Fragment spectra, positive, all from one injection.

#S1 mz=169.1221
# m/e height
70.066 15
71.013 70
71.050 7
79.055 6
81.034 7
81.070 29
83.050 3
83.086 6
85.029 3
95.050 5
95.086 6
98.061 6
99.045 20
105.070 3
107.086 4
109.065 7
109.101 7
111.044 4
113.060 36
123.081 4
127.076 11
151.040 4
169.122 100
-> Losses from the precursor: C3H6 to 127.076, C4H8 to 113.060. Small ions: 127.076 C7H11O2+, 123.081 C8H11O+, 113.060 C6H9O2+, 111.044 C6H7O2+, 109.101 C8H13+, 109.065 C7H9O+, 107.086 C8H11+, 99.045 C5H7O2+, 98.061 C5H8NO+, 95.086 C7H11+, 95.050 C6H7O+, 83.086 C6H11+, 81.070 C6H9+. Retention time: 768 s.

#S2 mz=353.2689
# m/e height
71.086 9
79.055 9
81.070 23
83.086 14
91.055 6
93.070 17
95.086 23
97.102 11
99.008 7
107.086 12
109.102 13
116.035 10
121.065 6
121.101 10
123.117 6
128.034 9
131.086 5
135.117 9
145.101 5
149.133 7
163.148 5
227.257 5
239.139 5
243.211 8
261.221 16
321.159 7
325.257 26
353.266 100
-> Small ions: 163.148 C12H19+, 149.133 C11H17+, 145.101 C11H13+, 135.117 C10H15+, 131.086 C10H11+, 128.034 C5H6NO3+, 123.117 C9H15+, 121.101 C9H13+, 121.065 C8H9O+, 116.035 C4H6NO3+, 109.102 C8H13+, 107.086 C8H11+, 99.008 C4H3O3+, 97.102 C7H13+, 95.086 C7H11+, 93.070 C7H9+, 91.055 C7H7+, 83.086 C6H11+, 81.070 C6H9+, 79.055 C6H7+. Commonly read as 91.055 (benzyl or tropylium), though other structures fit. Retention time: 774 s.

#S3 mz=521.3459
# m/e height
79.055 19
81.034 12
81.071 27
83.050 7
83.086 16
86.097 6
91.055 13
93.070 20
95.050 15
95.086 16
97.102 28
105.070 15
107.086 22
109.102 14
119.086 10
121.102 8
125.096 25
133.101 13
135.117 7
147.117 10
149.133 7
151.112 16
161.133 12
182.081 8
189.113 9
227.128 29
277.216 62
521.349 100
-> Tentative composition C30H49O7+. Estimated probability 0.63. Retention time: 775 s.
Peak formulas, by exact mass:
- 521.349 precursor
- 277.216 C18H29O2+
- 227.128 C12H19O4+
- 189.113 C9H17O4+
- 161.133 C12H17+
- 151.112 C10H15O+
- 149.133 C11H17+
- 147.117 C11H15+
- 135.117 C10H15+
- 133.101 C10H13+
- 125.096 C8H13O+
- 121.102 C9H13+
- 119.086 C9H11+
- 109.102 C8H13+
- 107.086 C8H11+
- 105.070 C8H9+
- 97.102 C7H13+
- 95.086 C7H11+
- 95.050 C6H7O+
- 93.070 C7H9+
- 91.055 C7H7+
- 83.086 C6H11+
- 83.050 C5H7O+
- 81.071 C6H9+
- 81.034 C5H5O+
- 79.055 C6H7+

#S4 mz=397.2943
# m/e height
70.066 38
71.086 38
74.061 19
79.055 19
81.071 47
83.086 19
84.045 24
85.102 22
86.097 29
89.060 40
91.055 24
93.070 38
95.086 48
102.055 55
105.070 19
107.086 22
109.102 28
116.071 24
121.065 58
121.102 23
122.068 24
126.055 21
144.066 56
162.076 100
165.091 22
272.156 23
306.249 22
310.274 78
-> Small ions: 162.076 C6H12NO4+, 144.066 C6H10NO3+, 126.055 C6H8NO2+, 121.102 C9H13+, 121.065 C8H9O+, 116.071 C5H10NO2+, 109.102 C8H13+, 107.086 C8H11+, 105.070 C8H9+, 102.055 C4H8NO2+, 95.086 C7H11+, 93.070 C7H9+, 91.055 C7H7+, 89.060 C4H9O2+, 86.097 C5H12N+, 84.045 C4H6NO+. Commonly read as 91.055 (benzyl or tropylium), 89.060 (polyethylene glycol unit), 84.045 (glutamate or glutamine fragment), though other structures fit. Retention time: 780 s.

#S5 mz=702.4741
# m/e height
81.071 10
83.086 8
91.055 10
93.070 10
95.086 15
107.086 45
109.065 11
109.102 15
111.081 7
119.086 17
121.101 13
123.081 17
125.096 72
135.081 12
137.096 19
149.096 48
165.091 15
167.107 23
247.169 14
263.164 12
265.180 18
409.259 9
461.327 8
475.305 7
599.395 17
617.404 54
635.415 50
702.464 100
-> Small ions: 149.096 C10H13O+, 137.096 C9H13O+, 135.081 C9H11O+, 125.096 C8H13O+, 123.081 C8H11O+, 121.101 C9H13+, 119.086 C9H11+, 111.081 C7H11O+, 109.102 C8H13+, 109.065 C7H9O+, 107.086 C8H11+, 95.086 C7H11+, 93.070 C7H9+, 91.055 C7H7+, 81.071 C6H9+. Retention time: 780 s.

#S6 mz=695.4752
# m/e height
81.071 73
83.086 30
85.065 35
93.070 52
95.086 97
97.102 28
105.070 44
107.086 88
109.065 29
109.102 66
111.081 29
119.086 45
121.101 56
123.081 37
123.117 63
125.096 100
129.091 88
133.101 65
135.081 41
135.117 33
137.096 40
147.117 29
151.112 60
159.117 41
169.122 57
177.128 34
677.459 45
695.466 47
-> Tentative composition C39H67O10+. Estimated probability 0.79. Retention time: 783 s.
Peak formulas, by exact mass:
- 695.466 precursor
- 177.128 C12H17O+
- 169.122 C10H17O2+
- 159.117 C12H15+
- 151.112 C10H15O+
- 147.117 C11H15+
- 137.096 C9H13O+
- 135.117 C10H15+
- 135.081 C9H11O+
- 133.101 C10H13+
- 129.091 C7H13O2+
- 125.096 C8H13O+
- 123.117 C9H15+
- 123.081 C8H11O+
- 121.101 C9H13+
- 119.086 C9H11+
- 111.081 C7H11O+
- 109.102 C8H13+
- 109.065 C7H9O+
- 107.086 C8H11+
- 105.070 C8H9+
- 97.102 C7H13+
- 95.086 C7H11+
- 93.070 C7H9+
- 85.065 C5H9O+
- 83.086 C6H11+
- 81.071 C6H9+
Candidates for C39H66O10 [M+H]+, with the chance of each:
- CC1CC(C)C(O)(CO)OC1C1CC(C)C(C2(C)CCC(C3(C)CC(C)C4(OC(CC5CCC(C)C(C(C)C(=O)O)O5)CCC4C)O3)O2)O1, p=4%
- COC1CC(CC2CCC(C)C(C(C)C(=O)O)O2)OC2(OC(C)(C3CCC(C)(C4OC(C5OC(O)C(C)CC5C)CC4C)O3)CC2C)C1C, p=4%
- CC(=CC(C)C(=O)O)CCC(O)CC1CC(O)C(C)C2(O1)OC(C)(C1CCC(C)(C3OC(C4OC(CO)C(C)CC4C)CC3C)O1)CC2C, p=4%
- something else, p=88%

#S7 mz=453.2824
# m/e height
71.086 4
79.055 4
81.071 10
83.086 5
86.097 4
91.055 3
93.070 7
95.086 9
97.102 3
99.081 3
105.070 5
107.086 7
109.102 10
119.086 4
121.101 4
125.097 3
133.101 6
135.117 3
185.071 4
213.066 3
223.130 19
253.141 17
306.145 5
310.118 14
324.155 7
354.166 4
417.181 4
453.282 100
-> Small ions: 135.117 C10H15+, 133.101 C10H13+, 125.097 C8H13O+, 121.101 C9H13+, 119.086 C9H11+, 109.102 C8H13+, 107.086 C8H11+, 105.070 C8H9+, 99.081 C6H11O+, 97.102 C7H13+, 95.086 C7H11+, 93.070 C7H9+, 91.055 C7H7+, 83.086 C6H11+, 81.071 C6H9+. Commonly read as 91.055 (benzyl or tropylium), though other structures fit. Retention time: 785 s.

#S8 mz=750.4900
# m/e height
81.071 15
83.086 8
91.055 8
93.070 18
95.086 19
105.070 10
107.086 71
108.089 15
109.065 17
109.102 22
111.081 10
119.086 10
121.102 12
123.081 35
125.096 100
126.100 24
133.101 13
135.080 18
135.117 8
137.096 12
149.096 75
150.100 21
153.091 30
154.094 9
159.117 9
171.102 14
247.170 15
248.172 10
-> Small ions: 171.102 C9H15O3+, 159.117 C12H15+, 153.091 C9H13O2+, 149.096 C10H13O+, 137.096 C9H13O+, 135.117 C10H15+, 135.080 C9H11O+, 133.101 C10H13+, 125.096 C8H13O+, 123.081 C8H11O+, 121.102 C9H13+, 119.086 C9H11+, 111.081 C7H11O+, 109.102 C8H13+, 109.065 C7H9O+, 107.086 C8H11+, 105.070 C8H9+, 95.086 C7H11+, 93.070 C7H9+, 91.055 C7H7+. Retention time: 785 s.

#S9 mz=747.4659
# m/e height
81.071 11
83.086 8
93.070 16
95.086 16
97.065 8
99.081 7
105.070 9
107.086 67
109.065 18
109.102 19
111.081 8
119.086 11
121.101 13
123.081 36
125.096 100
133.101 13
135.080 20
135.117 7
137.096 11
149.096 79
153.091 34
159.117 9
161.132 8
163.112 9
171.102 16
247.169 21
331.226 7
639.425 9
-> Tentative composition C42H67O11+. A better scan would help confirm this. Estimated probability 0.72. Retention time: 788 s.
Peak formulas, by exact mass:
- 639.425 C39H59O7+
- 247.169 C16H23O2+
- 171.102 C9H15O3+
- 163.112 C11H15O+
- 161.132 C12H17+
- 159.117 C12H15+
- 153.091 C9H13O2+
- 149.096 C10H13O+
- 137.096 C9H13O+
- 135.117 C10H15+
- 135.080 C9H11O+
- 133.101 C10H13+
- 125.096 C8H13O+
- 123.081 C8H11O+
- 121.101 C9H13+
- 119.086 C9H11+
- 111.081 C7H11O+
- 109.102 C8H13+
- 109.065 C7H9O+
- 107.086 C8H11+
- 105.070 C8H9+
- 99.081 C6H11O+
- 97.065 C6H9O+
- 95.086 C7H11+
- 93.070 C7H9+
- 83.086 C6H11+
- 81.071 C6H9+

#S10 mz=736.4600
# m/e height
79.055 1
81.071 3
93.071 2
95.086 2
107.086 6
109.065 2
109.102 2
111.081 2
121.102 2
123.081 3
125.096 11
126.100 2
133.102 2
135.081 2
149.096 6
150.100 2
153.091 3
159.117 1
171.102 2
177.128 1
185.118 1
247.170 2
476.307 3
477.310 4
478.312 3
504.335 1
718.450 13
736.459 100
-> Losses from the precursor: H2O to 718.450. Small ions: 171.102 C9H15O3+, 159.117 C12H15+, 149.096 C10H13O+, 135.081 C9H11O+, 133.102 C10H13+, 125.096 C8H13O+, 123.081 C8H11O+, 121.102 C9H13+, 111.081 C7H11O+, 109.102 C8H13+, 109.065 C7H9O+, 107.086 C8H11+, 95.086 C7H11+. Retention time: 793 s.

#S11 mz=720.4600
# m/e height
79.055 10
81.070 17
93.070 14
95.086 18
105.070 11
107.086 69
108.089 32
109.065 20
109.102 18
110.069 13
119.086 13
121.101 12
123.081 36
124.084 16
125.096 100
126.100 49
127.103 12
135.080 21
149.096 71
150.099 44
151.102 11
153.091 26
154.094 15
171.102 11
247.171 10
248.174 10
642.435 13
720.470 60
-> Small ions: 171.102 C9H15O3+, 149.096 C10H13O+, 135.080 C9H11O+, 125.096 C8H13O+, 123.081 C8H11O+, 121.101 C9H13+, 119.086 C9H11+, 109.102 C8H13+, 109.065 C7H9O+, 107.086 C8H11+, 105.070 C8H9+, 95.086 C7H11+, 93.070 C7H9+, 81.070 C6H9+. Ranked ion formulas (unconfirmed): C42H62N3O7+ (score 0.12, explains 67%). Retention time: 796 s.

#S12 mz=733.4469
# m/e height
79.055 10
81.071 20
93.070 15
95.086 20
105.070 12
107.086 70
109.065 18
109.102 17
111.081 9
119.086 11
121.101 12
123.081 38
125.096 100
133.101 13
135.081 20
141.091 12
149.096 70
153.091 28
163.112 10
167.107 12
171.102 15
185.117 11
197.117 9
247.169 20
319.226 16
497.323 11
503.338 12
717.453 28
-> Tentative composition C39H66NaO11+. A better scan would help confirm this. Estimated probability 0.59. Retention time: 798 s.
Peak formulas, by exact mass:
- 503.338 C30H47O6+
- 497.323 C29H46NaO5+
- 247.169 C16H23O2+
- 197.117 C11H17O3+
- 185.117 C10H17O3+
- 171.102 C9H15O3+
- 167.107 C10H15O2+
- 163.112 C11H15O+
- 153.091 C9H13O2+
- 149.096 C10H13O+
- 141.091 C8H13O2+
- 135.081 C9H11O+
- 133.101 C10H13+
- 125.096 C8H13O+
- 123.081 C8H11O+
- 121.101 C9H13+
- 119.086 C9H11+
- 111.081 C7H11O+
- 109.102 C8H13+
- 109.065 C7H9O+
- 107.086 C8H11+
- 105.070 C8H9+
- 95.086 C7H11+
- 93.070 C7H9+
- 81.071 C6H9+
- 79.055 C6H7+
Candidates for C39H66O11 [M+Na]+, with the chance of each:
- O-Demethylabierixin, CC(=CC(C)C(=O)O)CCC(O)CC1CC(O)C(C)C2(O1)OC(C)(C1CCC(C)(C3OC(C4OC(O)(CO)C(C)CC4C)CC3C)O1)CC2C, p=10%
- CC1CC(C)C(O)(CO)OC1C1CC(C)C(C2(C)CCC(C3(C)CC(C)C4(OC(CC5CCC(C)C(C(C)C(=O)O)O5)CC(O)C4C)O3)O2)O1 (in silico), p=7%
- something else, p=83%

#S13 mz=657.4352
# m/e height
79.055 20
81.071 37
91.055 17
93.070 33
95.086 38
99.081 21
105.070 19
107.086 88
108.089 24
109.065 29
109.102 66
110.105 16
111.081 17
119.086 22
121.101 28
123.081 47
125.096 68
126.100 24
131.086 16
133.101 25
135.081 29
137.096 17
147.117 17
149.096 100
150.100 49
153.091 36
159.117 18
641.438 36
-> Tentatively C=CC=CCCC1OC2CCC3(C)OC4C(O)CC5(C)OC(CCC=C(C)C(C)=CC=O)C(C)CC5OC4CC3OC2CCC1(C)O or a related isomer (C39H60O8, [M+H]+). Estimated probability 0.51. Retention time: 799 s.
Peak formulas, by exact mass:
- 159.117 C12H15+
- 153.091 C9H13O2+
- 149.096 C10H13O+
- 147.117 C11H15+
- 137.096 C9H13O+
- 135.081 C9H11O+
- 133.101 C10H13+
- 131.086 C10H11+
- 125.096 C8H13O+
- 123.081 C8H11O+
- 121.101 C9H13+
- 119.086 C9H11+
- 111.081 C7H11O+
- 109.102 C8H13+
- 109.065 C7H9O+
- 107.086 C8H11+
- 105.070 C8H9+
- 99.081 C6H11O+
- 95.086 C7H11+
- 93.070 C7H9+
- 91.055 C7H7+
- 81.071 C6H9+
- 79.055 C6H7+
Candidates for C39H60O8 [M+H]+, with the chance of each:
- C=CC=CCCC1OC2CCC3(C)OC4C(O)CC5(C)OC(CCC=C(C)C(C)=CC=O)C(C)CC5OC4CC3OC2CCC1(C)O, p=17%
- C=CC=CCCC1CC(C)(O)CC2OC3CC4OC5CC(C)C(CCC=C(C)C(C)=CC=O)OC5(C)CC(O)C4OC3(C)CCC2O1, p=10%
- something else, p=73%

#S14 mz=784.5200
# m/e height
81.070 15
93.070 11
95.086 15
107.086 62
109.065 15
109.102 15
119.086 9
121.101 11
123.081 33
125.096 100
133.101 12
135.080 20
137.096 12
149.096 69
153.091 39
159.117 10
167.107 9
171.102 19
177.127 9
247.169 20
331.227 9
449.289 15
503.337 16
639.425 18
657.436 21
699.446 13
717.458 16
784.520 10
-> Tentatively COC1CC(CC2CCC(C)C(C(C)C(=O)O)O2)OC2(OC(C)(C3CCC(C)(C4OC(C5OC(O)(COC(C)=O)C(C)CC5C)CC4C)O3)CC2C)C1C or a related isomer (C42H70O12, [M+NH4]+). Estimated probability 0.52. Retention time: 799 s.
Peak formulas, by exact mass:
- 784.520 precursor
- 717.458 C41H65O10+ loss of CH9NO2
- 699.446 C41H63O9+ loss of CH11NO3
- 657.436 C39H61O8+
- 639.425 C39H59O7+
- 503.337 C30H47O6+
- 449.289 C26H41O6+
- 331.227 C21H31O3+
- 247.169 C16H23O2+
- 177.127 C12H17O+
- 171.102 C9H15O3+
- 167.107 C10H15O2+
- 159.117 C12H15+
- 153.091 C9H13O2+
- 149.096 C10H13O+
- 137.096 C9H13O+
- 135.080 C9H11O+
- 133.101 C10H13+
- 125.096 C8H13O+
- 123.081 C8H11O+
- 121.101 C9H13+
- 119.086 C9H11+
- 109.102 C8H13+
- 109.065 C7H9O+
- 107.086 C8H11+
- 95.086 C7H11+
- 93.070 C7H9+
- 81.070 C6H9+
Candidates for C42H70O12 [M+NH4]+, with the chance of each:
- COC1CC(CC2CCC(C)C(C(C)C(=O)O)O2)OC2(OC(C)(C3CCC(C)(C4OC(C5OC(O)(COC(C)=O)C(C)CC5C)CC4C)O3)CC2C)C1C, p=39%
- something else, p=61%

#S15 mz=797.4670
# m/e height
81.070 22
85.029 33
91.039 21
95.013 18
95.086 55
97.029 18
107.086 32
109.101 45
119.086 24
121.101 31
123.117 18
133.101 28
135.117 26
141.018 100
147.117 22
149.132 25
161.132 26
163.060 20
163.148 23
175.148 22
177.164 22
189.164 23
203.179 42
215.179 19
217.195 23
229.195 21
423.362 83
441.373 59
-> Tentatively Soyasaponin III, CC1(C)CC(O)C2(C)CCC3(C)C(=CCC4C5(C)CCC(OC6OC(C(=O)O)C(O)C(O)C6OC6OC(CO)C(O)C(O)C6O)C(C)(CO)C5CCC43C)C2C1 or a related isomer (C42H68O14, [M+H]+). Estimated probability 0.52. Retention time: 800 s.
Peak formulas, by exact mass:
- 441.373 C30H49O2+
- 423.362 C30H47O+
- 229.195 C17H25+
- 217.195 C16H25+
- 215.179 C16H23+
- 203.179 C15H23+
- 189.164 C14H21+
- 177.164 C13H21+
- 175.148 C13H19+
- 163.148 C12H19+
- 163.060 C6H11O5+
- 161.132 C12H17+
- 149.132 C11H17+
- 147.117 C11H15+
- 141.018 C6H5O4+
- 135.117 C10H15+
- 133.101 C10H13+
- 123.117 C9H15+
- 121.101 C9H13+
- 119.086 C9H11+
- 109.101 C8H13+
- 107.086 C8H11+
- 97.029 C5H5O2+
- 95.086 C7H11+
- 95.013 C5H3O2+
- 91.039 C3H7O3+
- 85.029 C4H5O2+
- 81.070 C6H9+
Candidates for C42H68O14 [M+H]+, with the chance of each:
- Soyasaponin III, CC1(C)CC(O)C2(C)CCC3(C)C(=CCC4C5(C)CCC(OC6OC(C(=O)O)C(O)C(O)C6OC6OC(CO)C(O)C(O)C6O)C(C)(CO)C5CCC43C)C2C1, p=29%
- something else, p=71%

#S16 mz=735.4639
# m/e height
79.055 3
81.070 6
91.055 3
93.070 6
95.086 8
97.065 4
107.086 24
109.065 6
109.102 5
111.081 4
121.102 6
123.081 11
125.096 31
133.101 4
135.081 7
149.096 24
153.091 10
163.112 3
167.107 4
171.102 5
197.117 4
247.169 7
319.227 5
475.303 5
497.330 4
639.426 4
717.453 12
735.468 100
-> Ranked ion formulas (unconfirmed): C36H67N2O13+ (score 0.74, explains 95%). Top candidate: [M+H]+ of C36H66N2O13. Under C36H67N2O13+: main product ions: 717.453 C36H65N2O12+, 475.303 C23H43N2O8+, 319.227 C20H31O3+, 247.169 C16H23O2+, 197.117 C11H17O3+, 171.102 C9H15O3+, 167.107 C10H15O2+, 163.112 C11H15O+, 153.091 C9H13O2+, 149.096 C10H13O+, 135.081 C9H11O+, 133.101 C10H13+, 125.096 C8H13O+, 123.081 C8H11O+, 121.102 C9H13+, 111.081 C7H11O+, 109.102 C8H13+, 109.065 C7H9O+, 107.086 C8H11+, 97.065 C6H9O+, 95.086 C7H11+, 93.070 C7H9+, 91.055 C7H7+, 81.070 C6H9+, 79.055 C6H7+. Retention time: 801 s.

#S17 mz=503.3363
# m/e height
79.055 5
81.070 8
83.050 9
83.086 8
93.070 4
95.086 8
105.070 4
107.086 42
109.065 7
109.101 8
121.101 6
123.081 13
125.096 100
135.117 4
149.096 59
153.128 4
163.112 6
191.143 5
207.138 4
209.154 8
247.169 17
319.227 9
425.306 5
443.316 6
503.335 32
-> Ion formula C30H47O6+; adduct and structure open. A better scan would help confirm this. Estimated probability 0.96. Retention time: 803 s.
Peak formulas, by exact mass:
- 503.335 precursor
- 443.316 C28H43O4+ loss of C2H4O2
- 425.306 C28H41O3+ loss of C2H6O3
- 319.227 C20H31O3+
- 247.169 C16H23O2+
- 209.154 C13H21O2+
- 207.138 C13H19O2+
- 191.143 C13H19O+
- 163.112 C11H15O+
- 153.128 C10H17O+
- 149.096 C10H13O+
- 135.117 C10H15+
- 125.096 C8H13O+
- 123.081 C8H11O+
- 121.101 C9H13+
- 109.101 C8H13+
- 109.065 C7H9O+
- 107.086 C8H11+
- 105.070 C8H9+
- 95.086 C7H11+
- 93.070 C7H9+
- 83.086 C6H11+
- 83.050 C5H7O+
- 81.070 C6H9+
- 79.055 C6H7+

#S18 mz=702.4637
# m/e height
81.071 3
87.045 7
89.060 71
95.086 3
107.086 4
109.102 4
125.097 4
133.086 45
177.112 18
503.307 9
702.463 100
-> Tentative composition C33H68NO14+. The call may need more than this one scan. Estimated probability 0.73. Retention time: 806 s.
Peak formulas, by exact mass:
- 702.463 precursor
- 503.307 C22H47O12+
- 177.112 C8H17O4+
- 133.086 C6H13O3+
- 125.097 C8H13O+
- 109.102 C8H13+
- 107.086 C8H11+
- 95.086 C7H11+
- 89.060 C4H9O2+
- 87.045 C4H7O2+
- 81.071 C6H9+

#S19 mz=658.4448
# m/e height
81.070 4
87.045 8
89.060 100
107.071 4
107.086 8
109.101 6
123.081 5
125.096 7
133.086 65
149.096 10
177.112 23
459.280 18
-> Small ions: 149.096 C10H13O+, 133.086 C6H13O3+, 125.096 C8H13O+, 123.081 C8H11O+, 109.101 C8H13+, 107.086 C8H11+, 89.060 C4H9O2+, 87.045 C4H7O2+. Commonly read as 133.086 (polyethylene glycol unit), 89.060 (polyethylene glycol unit), though other structures fit. Retention time: 809 s.

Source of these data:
Source given for the study: Streptomyces
Mass spectrometer: Q Exactive
Run details: medium: SY; extract: methanol; genotype: wild type
Title: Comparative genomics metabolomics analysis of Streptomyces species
